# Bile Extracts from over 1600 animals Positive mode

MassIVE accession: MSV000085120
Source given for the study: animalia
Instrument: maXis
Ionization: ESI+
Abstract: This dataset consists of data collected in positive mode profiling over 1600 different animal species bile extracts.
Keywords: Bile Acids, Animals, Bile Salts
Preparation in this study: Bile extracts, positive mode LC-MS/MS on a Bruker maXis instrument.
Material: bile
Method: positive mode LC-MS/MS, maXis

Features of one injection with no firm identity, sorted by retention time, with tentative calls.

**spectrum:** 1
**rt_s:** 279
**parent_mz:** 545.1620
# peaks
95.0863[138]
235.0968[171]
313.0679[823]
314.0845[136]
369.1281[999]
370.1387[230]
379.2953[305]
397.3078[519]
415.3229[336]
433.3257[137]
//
Tentative composition C27H29O12+. Some main peaks are unassigned, so the spectrum may be mixed.

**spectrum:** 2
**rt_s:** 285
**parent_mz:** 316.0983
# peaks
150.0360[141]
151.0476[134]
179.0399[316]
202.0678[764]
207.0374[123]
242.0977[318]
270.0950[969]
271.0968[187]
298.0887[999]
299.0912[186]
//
Tentative composition C17H18NO3S+. Confidence 0.66.
Fragment ions: 298.0887 C17H16NO2S+ (H2O lost); 270.0950 C16H16NOS+ (CH2O2 lost); 202.0678 C12H12NS+; 150.0360 C8H8NS+
Ranked candidates for C17H17NO3S [M+H]+: Protizinic acid, COc1ccc2c(c1)Sc1ccc(C(C)C(=O)O)cc1N2C (0.35); none of these (0.65)

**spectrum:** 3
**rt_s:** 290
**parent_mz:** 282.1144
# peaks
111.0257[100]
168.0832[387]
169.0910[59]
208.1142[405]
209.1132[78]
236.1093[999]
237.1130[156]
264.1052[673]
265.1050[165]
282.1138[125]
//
Tentative composition C14H20NO3S+. Confidence 0.52.
Fragment ions: 282.1138 C14H20NO3S+ (precursor); 264.1052 C14H18NO2S+ (H2O lost); 236.1093 C13H18NOS+ (CH2O2 lost); 208.1142 C12H18NS+ (C2H2O3 lost); 168.0832 C9H14NS+; 111.0257 C6H7S+

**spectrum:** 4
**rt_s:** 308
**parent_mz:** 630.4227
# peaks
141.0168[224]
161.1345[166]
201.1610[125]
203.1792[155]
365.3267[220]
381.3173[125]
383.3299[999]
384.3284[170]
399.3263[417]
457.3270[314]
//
Tentative composition C33H60NO10+. Another ion of the same compound would help confirm this. Some main peaks are unassigned, so the spectrum may be mixed.

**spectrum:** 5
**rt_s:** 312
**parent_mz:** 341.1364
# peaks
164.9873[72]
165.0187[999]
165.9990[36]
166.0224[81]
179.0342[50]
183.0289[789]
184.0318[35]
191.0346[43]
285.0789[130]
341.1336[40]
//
Likely 6-Prenylnaringenin, CC(C)=CCc1c(O)cc2c(c1O)C(=O)CC(c1ccc(O)cc1)O2 or a close isomer (C20H20O5, [M+H]+). Class: Flavonoids. Confidence 0.87.
Fragment ions: 191.0346 C10H7O4+; 183.0289 C8H7O5+; 179.0342 C9H7O4+; 165.0187 C8H5O4+
Ranked candidates for C20H20O5 [M+H]+: 8-Prenylnaringenin, CC(C)=CCc1c(O)cc(O)c2c1OC(c1ccc(O)cc1)CC2=O (0.30); 6-Prenylnaringenin, CC(C)=CCc1c(O)cc2c(c1O)C(=O)CC(c1ccc(O)cc1)O2 (0.21); none of these (0.49)

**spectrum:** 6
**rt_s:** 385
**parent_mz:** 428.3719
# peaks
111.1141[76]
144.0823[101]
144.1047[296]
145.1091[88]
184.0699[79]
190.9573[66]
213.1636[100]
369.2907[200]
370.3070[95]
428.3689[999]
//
No confident formula. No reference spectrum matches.

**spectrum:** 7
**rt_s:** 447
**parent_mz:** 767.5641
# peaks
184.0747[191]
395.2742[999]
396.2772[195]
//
Tentative composition C42H80NaO10+. Confidence 0.74.

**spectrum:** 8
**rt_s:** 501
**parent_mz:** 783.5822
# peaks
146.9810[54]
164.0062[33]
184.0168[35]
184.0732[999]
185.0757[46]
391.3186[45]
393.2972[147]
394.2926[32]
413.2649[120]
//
Tentative composition C40H84N2O10P+. Another ion of the same compound would help confirm this. Confidence 0.74.
Fragment ions: 184.0732 C5H15NO4P+

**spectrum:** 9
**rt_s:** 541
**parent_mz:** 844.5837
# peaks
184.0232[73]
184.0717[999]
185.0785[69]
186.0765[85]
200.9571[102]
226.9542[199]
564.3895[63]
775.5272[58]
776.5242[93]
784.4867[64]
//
Tentative composition C49H83NO8P+. Confidence 0.56.
Fragment ions: 776.5242 C44H75NO8P+ (C5H8 lost); 775.5272 C45H76O8P+ (C4H7N lost); 184.0717 C5H15NO4P+; 184.0232 C7H6NO5+

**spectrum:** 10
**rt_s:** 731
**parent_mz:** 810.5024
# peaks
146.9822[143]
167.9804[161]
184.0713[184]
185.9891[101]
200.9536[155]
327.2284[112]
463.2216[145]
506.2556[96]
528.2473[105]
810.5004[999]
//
Tentative composition C45H74NNaO8P+. Another ion of the same compound would help confirm this. Confidence 0.71.
Fragment ions: 810.5004 C45H74NNaO8P+ (precursor); 146.9822 C2H5NaO4P+
